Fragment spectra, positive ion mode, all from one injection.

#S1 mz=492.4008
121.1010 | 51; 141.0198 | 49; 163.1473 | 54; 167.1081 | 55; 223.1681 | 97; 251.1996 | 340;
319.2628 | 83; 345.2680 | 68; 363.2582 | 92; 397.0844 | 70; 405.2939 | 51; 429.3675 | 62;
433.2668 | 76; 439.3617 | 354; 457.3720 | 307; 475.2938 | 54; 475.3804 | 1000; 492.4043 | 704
Fragments with one fitting formula: 163.1473 C12H19+, 121.1010 C9H13+. Elutes at 137 s.

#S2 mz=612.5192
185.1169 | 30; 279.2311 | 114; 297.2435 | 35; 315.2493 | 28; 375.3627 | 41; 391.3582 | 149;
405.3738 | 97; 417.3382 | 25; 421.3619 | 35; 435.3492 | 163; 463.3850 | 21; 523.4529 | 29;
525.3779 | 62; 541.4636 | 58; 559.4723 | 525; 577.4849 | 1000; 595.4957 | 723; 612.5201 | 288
Likely formula C36H66O6 ([M+NH4]+, ion C36H70NO6+). Confidence 0.86. Elutes at 138 s.
Peaks:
612.5201 C36H70NO6+ precursor
595.4957 C36H67O6+ loss of NH3
577.4849 C36H65O5+ loss of H2O + NH3
559.4723 C36H63O4+ loss of 2 H2O + NH3
541.4636 C36H61O3+ loss of H9NO3
405.3738 C27H49O2+
391.3582 C26H47O2+
375.3627 C26H47O+
279.2311 C18H31O2+

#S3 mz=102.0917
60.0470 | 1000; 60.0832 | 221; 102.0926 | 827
Best ion formula, uncertain: C5H12NO+. Elutes at 139 s.

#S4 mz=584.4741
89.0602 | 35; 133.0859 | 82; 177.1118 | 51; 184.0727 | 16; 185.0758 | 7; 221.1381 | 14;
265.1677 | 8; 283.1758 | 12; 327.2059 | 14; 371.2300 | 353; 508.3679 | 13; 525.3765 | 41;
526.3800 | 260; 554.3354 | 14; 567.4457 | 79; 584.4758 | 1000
Mass differences fit NH3 to 567.4457. Fragments with one fitting formula: 89.0602 C4H9O2+. Elutes at 141 s.

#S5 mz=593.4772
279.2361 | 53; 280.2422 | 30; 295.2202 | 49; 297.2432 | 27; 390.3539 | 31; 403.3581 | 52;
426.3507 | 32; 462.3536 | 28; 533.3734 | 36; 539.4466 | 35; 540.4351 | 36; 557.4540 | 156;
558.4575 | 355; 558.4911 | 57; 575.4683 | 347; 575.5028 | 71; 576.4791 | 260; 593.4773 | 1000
Likely formula C36H64O6 ([M+H]+, ion C36H65O6+). Elutes at 141 s.

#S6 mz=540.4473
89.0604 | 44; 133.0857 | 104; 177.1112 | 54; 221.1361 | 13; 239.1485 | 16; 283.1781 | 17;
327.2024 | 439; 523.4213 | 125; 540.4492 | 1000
Likely formula C28H58O8 ([M+NH4]+, ion C28H62NO8+). Confidence 0.87. Elutes at 142 s.
Peaks:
540.4492 C28H62NO8+ precursor
523.4213 C28H59O8+ loss of NH3
327.2024 C14H31O8+
Ranked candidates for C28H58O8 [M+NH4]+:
0.26 CCCCCCCCCCCCCCOCCOCCOCCOCCOCCOCCOCCO
0.06 CCCCCCCCCCCCC(C)OCCOCCOCCOCCOCCOCCOCCO (in silico)
0.68 other

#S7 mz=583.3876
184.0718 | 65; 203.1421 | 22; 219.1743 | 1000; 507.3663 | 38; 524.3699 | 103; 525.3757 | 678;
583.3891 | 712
Best ion formula, uncertain: C33H51N4O5+. Confidence 0.57. Elutes at 149 s.
Peaks:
583.3891 C33H51N4O5+ precursor
219.1743 C15H23O+
184.0718 C7H10N3O3+
Ranked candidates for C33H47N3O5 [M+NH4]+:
0.46 CC(C)(C)c1cc(Cn2c(=O)[nH]c(=O)n(Cc3cc(C(C)(C)C)c(O)c(C(C)(C)C)c3)c2=O)cc(C(C)(C)C)c1O
0.54 other

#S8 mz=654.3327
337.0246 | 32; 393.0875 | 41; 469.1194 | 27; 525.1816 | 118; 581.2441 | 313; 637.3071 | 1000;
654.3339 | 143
[M+NH4]+ of C33H50O8P2; best candidate, uncertain: CC(C)(C)c1ccc(OP2(=O)OCC3(CO2)COP(=O)(Oc2ccc(C(C)(C)C)cc2C(C)(C)C)OC3)c(C(C)(C)C)c1. Confidence 0.63. Elutes at 151 s.
Peaks:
654.3339 C33H54NO8P2+ precursor
637.3071 C33H51O8P2+ loss of NH3
581.2441 C29H43O8P2+ loss of C4H11N
525.1816 C25H35O8P2+
393.0875 C15H23O8P2+
Ranked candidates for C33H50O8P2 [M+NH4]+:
0.63 CC(C)(C)c1ccc(OP2(=O)OCC3(CO2)COP(=O)(Oc2ccc(C(C)(C)C)cc2C(C)(C)C)OC3)c(C(C)(C)C)c1
0.37 other

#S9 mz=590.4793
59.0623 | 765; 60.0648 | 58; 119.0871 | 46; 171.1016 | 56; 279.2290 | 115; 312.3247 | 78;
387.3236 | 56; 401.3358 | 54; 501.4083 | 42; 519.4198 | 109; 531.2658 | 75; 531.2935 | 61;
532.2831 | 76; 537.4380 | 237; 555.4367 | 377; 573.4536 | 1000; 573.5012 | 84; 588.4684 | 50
Best ion formula, uncertain: C36H64NO5+. A better scan would help confirm this. Confidence 0.76. Elutes at 153 s.
Peaks:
573.4536 C36H61O5+ loss of NH3
555.4367 C36H59O4+ loss of H2O + NH3
537.4380 C32H59NO5+•
519.4198 C36H55O2+ loss of H9NO3
501.4083 C36H53O+ loss of H11NO4
387.3236 C26H43O2+
312.3247 C20H42NO+
171.1016 C9H15O3+

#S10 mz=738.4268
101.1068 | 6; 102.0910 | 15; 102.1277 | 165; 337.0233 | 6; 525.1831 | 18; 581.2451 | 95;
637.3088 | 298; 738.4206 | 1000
Formula candidates: C35H64NO15+ (95% of fragment height). Fragments with one fitting formula: 102.1277 C6H16N+. Elutes at 156 s.

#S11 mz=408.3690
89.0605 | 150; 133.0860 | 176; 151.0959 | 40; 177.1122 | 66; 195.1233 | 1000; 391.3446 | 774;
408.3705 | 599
[M+NH4]+ of C22H46O5; a weak lead is 2-[2-[2-(2-tetradecoxyethoxy)ethoxy]ethoxy]ethanol, CCCCCCCCCCCCCCOCCOCCOCCOCCO or something close to it. Class: Organooxygen compounds. Confidence 0.51. Elutes at 157 s.
Peaks:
408.3705 C22H50NO5+ precursor
195.1233 C8H19O5+
151.0959 C6H15O4+
Ranked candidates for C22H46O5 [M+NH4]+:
0.51 2-[2-[2-(2-tetradecoxyethoxy)ethoxy]ethoxy]ethanol, CCCCCCCCCCCCCCOCCOCCOCCOCCO
0.49 other

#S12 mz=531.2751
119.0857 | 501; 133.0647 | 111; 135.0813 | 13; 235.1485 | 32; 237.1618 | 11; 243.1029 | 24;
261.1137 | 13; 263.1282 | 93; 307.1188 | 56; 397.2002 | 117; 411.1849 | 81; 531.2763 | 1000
Best ion formula, uncertain: C33H39O6+. Another ion of the same compound would help confirm this. Confidence 0.87. Elutes at 158 s.
Peaks:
531.2763 C33H39O6+ precursor
397.2002 C24H29O5+
307.1188 C16H19O6+
263.1282 C15H19O4+
243.1029 C15H15O3+
235.1485 C18H19+
133.0647 C9H9O+
119.0857 C9H11+

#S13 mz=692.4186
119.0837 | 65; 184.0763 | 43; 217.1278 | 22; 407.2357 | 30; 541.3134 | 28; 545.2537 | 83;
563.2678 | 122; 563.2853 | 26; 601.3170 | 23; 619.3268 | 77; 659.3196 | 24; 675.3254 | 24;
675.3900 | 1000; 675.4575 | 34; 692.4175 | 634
Mass differences fit NH3 to 675.3900. Elutes at 159 s.

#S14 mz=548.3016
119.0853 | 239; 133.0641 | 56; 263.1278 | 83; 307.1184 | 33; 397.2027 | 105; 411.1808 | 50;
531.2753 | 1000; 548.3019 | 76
Likely formula C33H38O6 ([M+NH4]+, ion C33H42NO6+). Confidence 0.90. Elutes at 160 s.
Peaks:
548.3019 C33H42NO6+ precursor
531.2753 C33H39O6+ loss of NH3
411.1808 C24H27O6+
263.1278 C15H19O4+
133.0641 C9H9O+
119.0853 C9H11+

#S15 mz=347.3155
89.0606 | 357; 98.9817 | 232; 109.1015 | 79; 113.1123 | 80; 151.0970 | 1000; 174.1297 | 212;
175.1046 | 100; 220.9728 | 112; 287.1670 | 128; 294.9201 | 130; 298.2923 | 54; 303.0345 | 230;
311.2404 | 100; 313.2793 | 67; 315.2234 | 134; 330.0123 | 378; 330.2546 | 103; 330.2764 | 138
Likely formula C20H42O4 ([M+H]+, ion C20H43O4+). Elutes at 163 s.

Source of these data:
Run type: pooled QC
Method: reversed-phase LC-MS positive mode QTOF
Dataset: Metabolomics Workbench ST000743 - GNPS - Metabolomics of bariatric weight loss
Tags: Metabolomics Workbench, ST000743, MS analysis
